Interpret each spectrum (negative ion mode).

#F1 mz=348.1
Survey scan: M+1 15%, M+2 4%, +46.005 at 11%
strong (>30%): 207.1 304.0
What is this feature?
Tentative composition C16H18N3O4S-. This scan alone may not settle the call. RT = 2058 s CE 35.

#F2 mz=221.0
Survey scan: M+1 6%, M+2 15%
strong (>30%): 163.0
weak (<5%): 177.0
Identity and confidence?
Ion formula C8H5Cl2O3-; adduct and structure open. What was isolated is the M+2 isotope of that ion. RT = 2055 s CE 35.

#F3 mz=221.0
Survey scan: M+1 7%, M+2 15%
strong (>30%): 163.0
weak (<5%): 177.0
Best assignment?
Tentatively 2,4-Dichlorophenoxyacetic acid, O=C(O)COc1ccc(Cl)cc1Cl or a related isomer (C8H6Cl2O3, [M-H]-). What was isolated is the M+2 isotope of that ion. Estimated probability 0.61. RT = 2059 s CE 35.

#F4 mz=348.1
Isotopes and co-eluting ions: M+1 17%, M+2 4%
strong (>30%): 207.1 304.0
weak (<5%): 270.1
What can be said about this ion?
Tentative composition C16H18N3O4S-. This scan alone may not settle the call. RT = 2063 s CE 35.

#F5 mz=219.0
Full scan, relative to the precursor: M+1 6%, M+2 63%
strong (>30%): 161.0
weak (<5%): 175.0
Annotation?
Tentative composition C8H5Cl2O3-. This scan alone may not settle the call. RT = 2053 s CE 35.

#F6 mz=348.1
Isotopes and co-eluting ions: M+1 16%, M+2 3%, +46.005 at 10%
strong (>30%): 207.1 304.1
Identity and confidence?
Tentative composition C16H18N3O4S-. This scan alone may not settle the call. RT = 2060 s CE 35.

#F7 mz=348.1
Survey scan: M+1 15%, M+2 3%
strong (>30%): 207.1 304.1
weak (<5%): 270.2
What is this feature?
Tentative composition C16H18N3O4S-. This scan alone may not settle the call. RT = 2054 s CE 35.

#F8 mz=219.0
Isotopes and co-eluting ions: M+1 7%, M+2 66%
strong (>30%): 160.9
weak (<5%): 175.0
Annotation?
Ion formula C8H5Cl2O3-; adduct and structure open. This scan alone may not settle the call. RT = 2062 s CE 35.

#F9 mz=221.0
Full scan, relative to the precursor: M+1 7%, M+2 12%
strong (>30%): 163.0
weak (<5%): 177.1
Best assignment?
Ion formula C8H5Cl2O3-; adduct and structure open. What was isolated is the M+2 isotope of that ion. RT = 2060 s CE 35.

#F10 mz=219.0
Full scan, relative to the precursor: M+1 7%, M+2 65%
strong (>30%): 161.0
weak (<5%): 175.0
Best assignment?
[M-H]- of C8H6Cl2O3, probably 2,4-Dichlorophenoxyacetic acid, O=C(O)COc1ccc(Cl)cc1Cl. Likely class: Benzene and substituted derivatives. Estimated probability 0.79. RT = 2058 s CE 35.
Possible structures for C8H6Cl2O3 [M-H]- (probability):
2,4-Dichlorophenoxyacetic acid, O=C(O)COc1ccc(Cl)cc1Cl: 0.79
3,4-dichlorophenoxyacetic acid, O=C(O)COc1ccc(Cl)c(Cl)c1: 0.03
not listed: 0.18

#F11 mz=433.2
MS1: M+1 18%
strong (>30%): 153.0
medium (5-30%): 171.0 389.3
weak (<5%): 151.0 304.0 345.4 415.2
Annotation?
Tentatively the lipid LPA 18:2 (C21H39O7P, [M-H]-). This scan alone may not settle the call. Estimated probability 0.67. RT = 2052 s CE 35.

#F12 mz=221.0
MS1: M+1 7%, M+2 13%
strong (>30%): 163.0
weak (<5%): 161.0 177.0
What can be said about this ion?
Ion formula C8H5Cl2O3-; adduct and structure open. What was isolated is the M+2 isotope of that ion. RT = 2057 s CE 35.

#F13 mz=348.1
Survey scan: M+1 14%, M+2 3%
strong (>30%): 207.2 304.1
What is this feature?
Tentative composition C16H18N3O4S-. This scan alone may not settle the call. RT = 2056 s CE 35.

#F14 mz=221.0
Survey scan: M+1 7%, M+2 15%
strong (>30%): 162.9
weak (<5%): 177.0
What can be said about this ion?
Ion formula C8H5Cl2O3-; adduct and structure open. What was isolated is the M+2 isotope of that ion. RT = 2053 s CE 35.

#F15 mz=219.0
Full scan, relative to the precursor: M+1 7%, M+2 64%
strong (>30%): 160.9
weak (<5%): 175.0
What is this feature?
Ion formula C8H5Cl2O3-; adduct and structure open. This scan alone may not settle the call. RT = 2056 s CE 35.

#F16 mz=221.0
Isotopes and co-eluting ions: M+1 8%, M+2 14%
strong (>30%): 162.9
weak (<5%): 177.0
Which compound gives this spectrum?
Ion formula C8H5Cl2O3-; adduct and structure open. What was isolated is the M+2 isotope of that ion. RT = 2062 s CE 35.

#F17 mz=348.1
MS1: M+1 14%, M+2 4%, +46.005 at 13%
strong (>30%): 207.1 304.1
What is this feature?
Tentative composition C16H18N3O4S-. This scan alone may not settle the call. RT = 2062 s CE 35.

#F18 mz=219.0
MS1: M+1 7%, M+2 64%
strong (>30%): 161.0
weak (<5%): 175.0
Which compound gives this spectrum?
Ion formula C8H5Cl2O3-; adduct and structure open. This scan alone may not settle the call. RT = 2055 s CE 35.

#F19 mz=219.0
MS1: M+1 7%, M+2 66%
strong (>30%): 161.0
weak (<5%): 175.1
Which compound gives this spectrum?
Ion formula C8H5Cl2O3-; adduct and structure open. This scan alone may not settle the call. RT = 2060 s CE 35.

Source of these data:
Listed for the study as a whole: Jatropha curcas, blank sample
Instrument: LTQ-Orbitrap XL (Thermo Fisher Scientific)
Run details: tissue: fruit; isolate: KDRI2022_SE15_JC0001; organism: Jatropha curcas; dev stage: stage 1 (female flower-buds)
Study: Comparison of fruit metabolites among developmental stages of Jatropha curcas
